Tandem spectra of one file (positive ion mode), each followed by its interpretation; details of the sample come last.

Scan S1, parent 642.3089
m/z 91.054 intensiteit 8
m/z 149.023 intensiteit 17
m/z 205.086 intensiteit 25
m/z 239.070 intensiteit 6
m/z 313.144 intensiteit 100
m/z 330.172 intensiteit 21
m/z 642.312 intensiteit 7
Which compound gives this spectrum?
Likely Benzyl butyl phthalate, CCCCOC(=O)c1ccccc1C(=O)OCc1ccccc1 or a close isomer (C19H20O4, [2M+NH4]+). Class: Benzene and substituted derivatives. Another ion of the same compound would help confirm this. RT 1.0 min.
Peak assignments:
  m/z 642.312 C38H44NO8+ precursor
  m/z 330.172 C19H24NO4+
  m/z 313.144 C19H21O4+
  m/z 239.070 C15H11O3+
  m/z 205.086 C12H13O3+
  m/z 149.023 C8H5O3+
  m/z 91.054 C7H7+

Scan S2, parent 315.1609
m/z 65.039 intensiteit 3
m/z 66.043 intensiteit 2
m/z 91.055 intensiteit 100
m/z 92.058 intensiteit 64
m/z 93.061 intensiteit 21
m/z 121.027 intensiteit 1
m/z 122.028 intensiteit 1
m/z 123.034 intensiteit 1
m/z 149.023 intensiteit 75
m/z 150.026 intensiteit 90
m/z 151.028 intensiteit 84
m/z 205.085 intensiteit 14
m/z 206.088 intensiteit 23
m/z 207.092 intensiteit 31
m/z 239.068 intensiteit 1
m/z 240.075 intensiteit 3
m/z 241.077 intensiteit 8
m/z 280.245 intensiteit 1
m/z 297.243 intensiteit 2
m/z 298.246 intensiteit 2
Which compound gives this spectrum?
Ion C19H23O4+, likely [M+H]+ of C19H22O4; structure open. Some main peaks are unassigned, so the spectrum may be mixed. RT 1.1 min.

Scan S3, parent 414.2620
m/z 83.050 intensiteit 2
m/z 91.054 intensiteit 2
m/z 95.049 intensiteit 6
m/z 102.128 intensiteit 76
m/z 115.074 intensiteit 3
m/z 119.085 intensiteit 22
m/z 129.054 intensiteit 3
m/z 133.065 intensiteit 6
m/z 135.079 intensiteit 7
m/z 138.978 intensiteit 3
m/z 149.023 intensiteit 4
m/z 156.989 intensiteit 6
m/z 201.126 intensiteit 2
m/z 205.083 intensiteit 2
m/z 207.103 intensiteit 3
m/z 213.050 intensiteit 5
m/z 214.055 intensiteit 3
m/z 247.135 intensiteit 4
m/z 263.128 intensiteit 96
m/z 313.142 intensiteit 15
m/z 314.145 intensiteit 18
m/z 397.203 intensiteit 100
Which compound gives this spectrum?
By mass alone: 119.085 C9H11+, 102.128 C6H16N+. RT 1.1 min.

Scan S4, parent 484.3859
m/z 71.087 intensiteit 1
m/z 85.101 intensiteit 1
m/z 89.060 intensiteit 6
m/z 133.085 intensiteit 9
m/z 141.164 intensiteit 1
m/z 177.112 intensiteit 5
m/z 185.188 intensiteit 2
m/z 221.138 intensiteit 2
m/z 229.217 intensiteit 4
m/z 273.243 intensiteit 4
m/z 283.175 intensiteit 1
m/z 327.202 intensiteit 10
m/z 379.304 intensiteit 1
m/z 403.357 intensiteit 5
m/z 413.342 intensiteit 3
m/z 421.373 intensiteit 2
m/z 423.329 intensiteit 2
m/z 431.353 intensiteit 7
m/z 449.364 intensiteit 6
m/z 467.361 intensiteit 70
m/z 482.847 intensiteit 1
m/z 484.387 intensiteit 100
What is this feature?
Tentative composition C24H54NO8+. The call may need more than this one scan. RT 1.1 min.

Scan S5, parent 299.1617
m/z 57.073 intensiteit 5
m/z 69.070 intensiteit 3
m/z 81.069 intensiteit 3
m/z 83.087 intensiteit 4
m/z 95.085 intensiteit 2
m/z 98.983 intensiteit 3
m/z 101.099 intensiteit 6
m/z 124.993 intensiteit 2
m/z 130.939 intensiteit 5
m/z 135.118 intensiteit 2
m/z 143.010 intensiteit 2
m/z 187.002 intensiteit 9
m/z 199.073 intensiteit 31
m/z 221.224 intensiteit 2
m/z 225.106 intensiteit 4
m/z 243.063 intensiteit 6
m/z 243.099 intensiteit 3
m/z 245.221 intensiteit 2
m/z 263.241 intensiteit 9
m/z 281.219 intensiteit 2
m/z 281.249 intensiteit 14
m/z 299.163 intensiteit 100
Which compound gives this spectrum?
Tentative composition C12H28O6P+. Possibly formed in the source. RT 1.1 min.

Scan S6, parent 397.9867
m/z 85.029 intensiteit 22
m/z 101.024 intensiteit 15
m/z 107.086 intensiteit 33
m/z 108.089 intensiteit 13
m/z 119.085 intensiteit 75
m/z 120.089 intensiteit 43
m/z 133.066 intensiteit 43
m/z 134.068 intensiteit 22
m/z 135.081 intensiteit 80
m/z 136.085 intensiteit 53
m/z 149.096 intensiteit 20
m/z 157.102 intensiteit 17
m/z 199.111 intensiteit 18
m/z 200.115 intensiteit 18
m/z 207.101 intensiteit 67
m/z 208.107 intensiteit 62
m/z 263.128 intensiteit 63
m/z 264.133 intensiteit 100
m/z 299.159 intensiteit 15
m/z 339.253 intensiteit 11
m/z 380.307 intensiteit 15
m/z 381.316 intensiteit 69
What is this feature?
By mass alone: 157.102 C12H13+, 135.081 C9H11O+, 119.085 C9H11+, 107.086 C8H11+, 101.024 C4H5O3+, 85.029 C4H5O2+. RT 1.1 min.

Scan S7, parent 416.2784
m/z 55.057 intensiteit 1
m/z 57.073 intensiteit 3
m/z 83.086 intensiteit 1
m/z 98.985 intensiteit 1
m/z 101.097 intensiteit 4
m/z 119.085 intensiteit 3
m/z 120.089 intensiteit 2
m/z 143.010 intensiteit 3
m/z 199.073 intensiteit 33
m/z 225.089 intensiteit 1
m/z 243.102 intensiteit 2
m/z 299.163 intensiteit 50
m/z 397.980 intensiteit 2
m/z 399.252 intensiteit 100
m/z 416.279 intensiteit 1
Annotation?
Likely Tri(butoxyethyl)phosphate, CCCCOCCOP(=O)(OCCOCCCC)OCCOCCCC (C18H39O7P, [M+NH4]+). Class: Organic phosphoric acids and derivatives. RT 1.2 min.
Peak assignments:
  m/z 416.279 C18H43NO7P+ precursor
  m/z 399.252 C18H40O7P+
  m/z 299.163 C12H28O6P+ (piece *OP(=O)(OCCOCCCC)OCCOCCCC)
  m/z 199.073 C6H16O5P+
  m/z 101.097 C6H13O+ (piece *CCOCCCC)
Candidates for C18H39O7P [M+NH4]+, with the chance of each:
  0.78 Tri(butoxyethyl)phosphate, CCCCOCCOP(=O)(OCCOCCCC)OCCOCCCC
  0.08 tris[2-(2-methylpropoxy)ethyl] phosphate, CC(C)COCCOP(=O)(OCCOCC(C)C)OCCOCC(C)C
  0.14 none of these

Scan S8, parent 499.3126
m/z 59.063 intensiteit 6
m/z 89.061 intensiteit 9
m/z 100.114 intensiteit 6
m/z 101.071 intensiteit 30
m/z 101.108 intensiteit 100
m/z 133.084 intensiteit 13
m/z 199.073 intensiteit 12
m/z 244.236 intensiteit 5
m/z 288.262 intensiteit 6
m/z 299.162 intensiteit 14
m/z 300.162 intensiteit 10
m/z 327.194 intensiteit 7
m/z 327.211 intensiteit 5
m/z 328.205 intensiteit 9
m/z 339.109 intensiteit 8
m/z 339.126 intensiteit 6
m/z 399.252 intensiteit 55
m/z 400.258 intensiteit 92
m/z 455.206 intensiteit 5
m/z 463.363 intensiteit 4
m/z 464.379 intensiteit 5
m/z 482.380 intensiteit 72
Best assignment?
By mass alone: 101.108 C5H13N2+, 101.071 C4H9N2O+, 89.061 C4H9O2+. RT 1.2 min.

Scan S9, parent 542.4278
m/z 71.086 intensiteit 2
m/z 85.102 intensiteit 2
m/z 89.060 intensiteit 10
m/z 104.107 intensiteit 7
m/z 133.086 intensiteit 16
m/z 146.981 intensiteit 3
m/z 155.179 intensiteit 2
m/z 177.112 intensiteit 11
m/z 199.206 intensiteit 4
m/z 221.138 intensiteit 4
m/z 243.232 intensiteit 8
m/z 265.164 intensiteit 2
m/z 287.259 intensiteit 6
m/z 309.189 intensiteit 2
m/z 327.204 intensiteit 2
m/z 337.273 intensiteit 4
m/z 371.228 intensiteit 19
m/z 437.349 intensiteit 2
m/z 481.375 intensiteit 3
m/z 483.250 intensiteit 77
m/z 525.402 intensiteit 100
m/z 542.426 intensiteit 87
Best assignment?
Tentatively CCCCCCCCCCCOCCOCCOCCOCCOCCOCCOCCOCCO or a related isomer (C27H56O9, [M+NH4]+). Class: Organooxygen compounds. RT 1.3 min.
Peak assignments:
  m/z 542.426 C27H60NO9+ precursor
  m/z 525.402 C27H57O9+
  m/z 371.228 C16H35O9+
  m/z 287.259 C17H35O3+
  m/z 243.232 C15H31O2+
  m/z 177.112 C8H17O4+
  m/z 133.086 C6H13O3+
  m/z 89.060 C4H9O2+
Candidates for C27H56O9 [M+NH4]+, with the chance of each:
  0.57 CCCCCCCCCCCOCCOCCOCCOCCOCCOCCOCCOCCO
  0.43 none of these

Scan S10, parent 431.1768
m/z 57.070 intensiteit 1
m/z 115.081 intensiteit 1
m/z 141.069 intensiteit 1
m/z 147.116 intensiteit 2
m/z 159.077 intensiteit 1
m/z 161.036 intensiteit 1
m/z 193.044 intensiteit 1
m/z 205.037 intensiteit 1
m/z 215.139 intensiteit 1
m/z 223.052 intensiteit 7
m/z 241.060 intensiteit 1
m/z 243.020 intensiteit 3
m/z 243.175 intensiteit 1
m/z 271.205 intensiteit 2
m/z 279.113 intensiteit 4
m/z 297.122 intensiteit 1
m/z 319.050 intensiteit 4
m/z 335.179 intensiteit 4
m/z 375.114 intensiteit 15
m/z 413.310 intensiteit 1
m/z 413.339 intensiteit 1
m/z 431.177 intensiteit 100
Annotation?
Mass differences fit C4H8 to 375.114. By mass alone: 147.116 C11H15+. RT 1.4 min.

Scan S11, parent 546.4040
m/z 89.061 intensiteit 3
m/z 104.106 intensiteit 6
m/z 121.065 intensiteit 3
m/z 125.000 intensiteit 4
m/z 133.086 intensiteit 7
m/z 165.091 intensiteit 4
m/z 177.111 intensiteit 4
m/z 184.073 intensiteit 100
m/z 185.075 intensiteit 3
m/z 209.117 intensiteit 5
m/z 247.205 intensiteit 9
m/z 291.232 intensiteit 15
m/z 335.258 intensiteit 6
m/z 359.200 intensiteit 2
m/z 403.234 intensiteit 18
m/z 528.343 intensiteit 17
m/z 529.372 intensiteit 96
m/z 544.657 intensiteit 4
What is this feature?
Mass differences fit NH3 to 529.372. By mass alone: 104.106 C5H14NO+. RT 1.4 min.

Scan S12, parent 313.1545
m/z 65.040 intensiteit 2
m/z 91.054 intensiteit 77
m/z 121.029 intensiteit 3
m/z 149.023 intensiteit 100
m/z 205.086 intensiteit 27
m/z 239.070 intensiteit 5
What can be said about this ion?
Ranked ion formulas (unconfirmed): C18H21N2O3+ (score 0.41, explains 95%). By mass alone: 91.054 C7H7+. RT 1.4 min.

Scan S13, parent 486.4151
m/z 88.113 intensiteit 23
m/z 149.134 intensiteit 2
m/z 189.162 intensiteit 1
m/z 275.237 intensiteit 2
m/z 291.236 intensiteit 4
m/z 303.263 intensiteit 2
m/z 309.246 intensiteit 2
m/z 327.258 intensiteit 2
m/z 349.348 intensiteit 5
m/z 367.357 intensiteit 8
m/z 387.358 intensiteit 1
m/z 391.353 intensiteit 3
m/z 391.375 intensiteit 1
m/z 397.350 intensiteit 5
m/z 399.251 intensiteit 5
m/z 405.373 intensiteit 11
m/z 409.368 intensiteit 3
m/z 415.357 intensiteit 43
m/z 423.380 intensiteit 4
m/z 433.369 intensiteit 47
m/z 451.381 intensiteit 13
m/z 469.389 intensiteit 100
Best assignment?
Ranked ion formulas (unconfirmed): C28H56NO5+ (score 0.86, explains 73%). If C28H56NO5+: fragment formulas: 469.389 C28H53O5+, 451.381 C28H51O4+, 433.369 C28H49O3+, 415.357 C28H47O2+, 405.373 C27H49O2+, 367.357 C24H47O2+, 349.348 C24H45O+. RT 1.4 min.

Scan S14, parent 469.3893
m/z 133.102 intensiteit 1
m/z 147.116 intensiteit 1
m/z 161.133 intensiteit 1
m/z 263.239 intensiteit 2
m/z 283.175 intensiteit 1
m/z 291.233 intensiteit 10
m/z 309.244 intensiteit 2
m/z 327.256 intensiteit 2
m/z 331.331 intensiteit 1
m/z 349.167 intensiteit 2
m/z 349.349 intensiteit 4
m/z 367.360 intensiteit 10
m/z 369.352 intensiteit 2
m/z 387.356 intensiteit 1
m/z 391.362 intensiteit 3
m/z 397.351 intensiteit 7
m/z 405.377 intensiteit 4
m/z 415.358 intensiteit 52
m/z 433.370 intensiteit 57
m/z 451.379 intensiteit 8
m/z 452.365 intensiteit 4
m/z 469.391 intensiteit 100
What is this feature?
Ranked ion formulas (unconfirmed): C28H53O5+ (score 0.78, explains 46%). Top candidate: [M+H]+ of C28H52O5. If C28H53O5+: assigned ions: 451.379 C28H51O4+, 433.370 C28H49O3+, 415.358 C28H47O2+, 309.244 C19H33O3+. Mass differences fit H2O to 451.379. RT 1.5 min.

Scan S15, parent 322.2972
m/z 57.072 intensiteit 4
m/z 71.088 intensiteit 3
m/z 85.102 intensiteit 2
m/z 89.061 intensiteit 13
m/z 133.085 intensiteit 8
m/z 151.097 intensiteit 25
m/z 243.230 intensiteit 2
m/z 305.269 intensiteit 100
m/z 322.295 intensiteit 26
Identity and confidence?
Tentatively 2-[2-(2-undecoxyethoxy)ethoxy]ethanol, CCCCCCCCCCCOCCOCCOCCO or a related isomer (C17H36O4, [M+NH4]+). Class: Organooxygen compounds. RT 1.5 min.
Peak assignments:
  m/z 322.295 C17H40NO4+ precursor
  m/z 305.269 C17H37O4+
  m/z 151.097 C6H15O4+
Candidates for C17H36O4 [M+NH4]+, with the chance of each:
  0.65 2-[2-(2-undecoxyethoxy)ethoxy]ethanol, CCCCCCCCCCCOCCOCCOCCO
  0.35 none of these

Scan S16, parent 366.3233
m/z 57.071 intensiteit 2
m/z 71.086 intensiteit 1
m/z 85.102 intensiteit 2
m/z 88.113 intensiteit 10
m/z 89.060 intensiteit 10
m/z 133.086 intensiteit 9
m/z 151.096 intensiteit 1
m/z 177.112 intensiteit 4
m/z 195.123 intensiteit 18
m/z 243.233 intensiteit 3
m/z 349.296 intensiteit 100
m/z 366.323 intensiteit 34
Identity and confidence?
Tentatively 2-[2-[2-(2-undecoxyethoxy)ethoxy]ethoxy]ethanol, CCCCCCCCCCCOCCOCCOCCOCCO or a related isomer (C19H40O5, [M+NH4]+). Class: Organooxygen compounds. RT 1.5 min.
Peak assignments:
  m/z 366.323 C19H44NO5+ precursor
  m/z 349.296 C19H41O5+
  m/z 195.123 C8H19O5+
Candidates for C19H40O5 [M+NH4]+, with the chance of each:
  0.54 2-[2-[2-(2-undecoxyethoxy)ethoxy]ethoxy]ethanol, CCCCCCCCCCCOCCOCCOCCOCCO
  0.03 2-[2-[2-[2-(8-methyldecoxy)ethoxy]ethoxy]ethoxy]ethanol, CCC(C)CCCCCCCOCCOCCOCCOCCO
  0.03 2-[2-[2-[2-(3-methyldecoxy)ethoxy]ethoxy]ethoxy]ethanol, CCCCCCCC(C)CCOCCOCCOCCOCCO
  0.40 none of these

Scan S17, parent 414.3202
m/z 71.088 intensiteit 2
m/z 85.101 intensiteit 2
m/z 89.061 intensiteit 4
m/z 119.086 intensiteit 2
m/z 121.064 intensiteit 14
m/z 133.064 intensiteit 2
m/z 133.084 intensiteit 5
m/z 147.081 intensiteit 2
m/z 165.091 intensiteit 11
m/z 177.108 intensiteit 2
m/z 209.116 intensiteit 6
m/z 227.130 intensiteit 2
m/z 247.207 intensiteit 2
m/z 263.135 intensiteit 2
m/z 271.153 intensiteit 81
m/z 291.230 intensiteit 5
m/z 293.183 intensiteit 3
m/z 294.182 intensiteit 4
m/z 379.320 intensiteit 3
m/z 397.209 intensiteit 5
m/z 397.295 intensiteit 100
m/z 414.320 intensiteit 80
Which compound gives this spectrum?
Tentatively CCCCCCC(C)(C)c1ccc(OCCOCCOCCOCCO)cc1 or a related isomer (C23H40O5, [M+NH4]+). RT 1.6 min.
Peak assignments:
  m/z 414.320 C23H44NO5+ precursor
  m/z 397.295 C23H41O5+
  m/z 271.153 C14H23O5+
  m/z 209.116 C12H17O3+
  m/z 165.091 C10H13O2+
  m/z 121.064 C8H9O+
Candidates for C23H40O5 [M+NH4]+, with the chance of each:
  0.41 CCCCCCC(C)(C)c1ccc(OCCOCCOCCOCCO)cc1
  0.10 nonoxynol 4, CCCCCCCCCc1ccc(OCCOCCOCCOCCO)cc1
  0.49 none of these

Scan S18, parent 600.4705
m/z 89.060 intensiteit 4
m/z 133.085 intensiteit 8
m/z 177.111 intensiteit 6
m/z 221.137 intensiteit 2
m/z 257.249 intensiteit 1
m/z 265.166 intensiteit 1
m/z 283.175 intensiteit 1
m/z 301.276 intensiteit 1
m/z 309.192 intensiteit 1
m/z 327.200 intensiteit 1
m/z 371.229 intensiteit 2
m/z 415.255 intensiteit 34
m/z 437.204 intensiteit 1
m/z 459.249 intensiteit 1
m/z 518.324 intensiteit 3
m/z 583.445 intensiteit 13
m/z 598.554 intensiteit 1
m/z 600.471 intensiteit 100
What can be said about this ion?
Tentatively Polidocanol, CCCCCCCCCCCCOCCOCCOCCOCCOCCOCCOCCOCCOCCO or a related isomer (C30H62O10, [M+NH4]+). Class: Organooxygen compounds. RT 1.6 min.
Peak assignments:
  m/z 600.471 C30H66NO10+ precursor
  m/z 415.255 C18H39O10+
  m/z 371.229 C16H35O9+
  m/z 221.137 C10H21O5+
  m/z 177.111 C8H17O4+
  m/z 133.085 C6H13O3+
  m/z 89.060 C4H9O2+
Candidates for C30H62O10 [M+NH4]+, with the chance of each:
  0.65 Polidocanol, CCCCCCCCCCCCOCCOCCOCCOCCOCCOCCOCCOCCOCCO
  0.03 CCCCCCCCCCC(C)OCCOCCOCCOCCOCCOCCOCCOCCOCCO (in silico)
  0.32 none of these

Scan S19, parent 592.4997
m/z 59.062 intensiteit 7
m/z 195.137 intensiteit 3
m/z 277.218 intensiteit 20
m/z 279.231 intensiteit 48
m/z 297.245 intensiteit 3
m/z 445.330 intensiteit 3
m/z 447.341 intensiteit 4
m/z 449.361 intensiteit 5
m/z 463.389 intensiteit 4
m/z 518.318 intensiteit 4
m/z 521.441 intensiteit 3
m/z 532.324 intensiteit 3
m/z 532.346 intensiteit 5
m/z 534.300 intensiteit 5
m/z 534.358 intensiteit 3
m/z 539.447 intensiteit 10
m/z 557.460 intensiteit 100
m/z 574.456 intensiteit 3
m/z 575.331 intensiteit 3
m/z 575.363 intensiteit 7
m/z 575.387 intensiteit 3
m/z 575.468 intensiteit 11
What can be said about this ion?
Mass differences fit NH3 to 575.468, H2O + NH3 to 557.460. RT 1.7 min.

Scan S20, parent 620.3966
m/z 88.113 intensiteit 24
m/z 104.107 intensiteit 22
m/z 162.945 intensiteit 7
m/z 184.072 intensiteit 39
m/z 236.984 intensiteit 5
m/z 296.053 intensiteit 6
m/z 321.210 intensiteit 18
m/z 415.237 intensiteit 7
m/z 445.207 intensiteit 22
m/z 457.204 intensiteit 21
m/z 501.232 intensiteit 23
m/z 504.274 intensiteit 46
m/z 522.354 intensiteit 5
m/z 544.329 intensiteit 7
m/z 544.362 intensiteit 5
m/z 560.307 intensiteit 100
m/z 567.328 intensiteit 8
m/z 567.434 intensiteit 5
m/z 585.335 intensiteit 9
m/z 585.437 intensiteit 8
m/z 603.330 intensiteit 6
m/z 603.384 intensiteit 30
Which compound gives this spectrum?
Tentative composition C31H59NO9P+. Class: Glycerophospholipids. RT 1.8 min.
Peak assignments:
  m/z 603.384 C31H58NO8P+•
  m/z 560.307 C28H49O9P+•
  m/z 544.362 C25H55NO9P+
  m/z 522.354 C26H53NO7P+
  m/z 504.274 C24H43NO8P+
  m/z 321.210 C22H27NO+•
  m/z 184.072 C5H15NO4P+
  m/z 104.107 C5H14NO+

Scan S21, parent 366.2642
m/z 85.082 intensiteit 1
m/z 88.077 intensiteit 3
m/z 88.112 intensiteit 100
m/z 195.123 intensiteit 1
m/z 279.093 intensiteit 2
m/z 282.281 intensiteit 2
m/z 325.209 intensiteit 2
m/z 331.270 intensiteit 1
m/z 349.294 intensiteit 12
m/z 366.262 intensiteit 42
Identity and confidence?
Ranked ion formulas (unconfirmed): C21H36NO4+ (score 0.29, explains 44%). By mass alone: 88.112 C5H14N+. RT 1.8 min.

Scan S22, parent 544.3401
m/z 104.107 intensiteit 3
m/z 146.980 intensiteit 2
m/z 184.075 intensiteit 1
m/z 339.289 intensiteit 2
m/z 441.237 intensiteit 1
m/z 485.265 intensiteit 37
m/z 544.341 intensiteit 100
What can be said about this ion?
Tentative composition C28H51NO7P+. Class: Glycerophospholipids. RT 1.9 min.
Peak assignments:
  m/z 544.341 C28H51NO7P+ precursor
  m/z 485.265 C25H42O7P+
  m/z 339.289 C21H39O3+
  m/z 104.107 C5H14NO+

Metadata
Organism: Homo sapiens
Sample: material: plasma; method: reversed-phase LC-MS QTOF positive mode; neuropathy: Neuropathy; clinical group: Diabetic
Data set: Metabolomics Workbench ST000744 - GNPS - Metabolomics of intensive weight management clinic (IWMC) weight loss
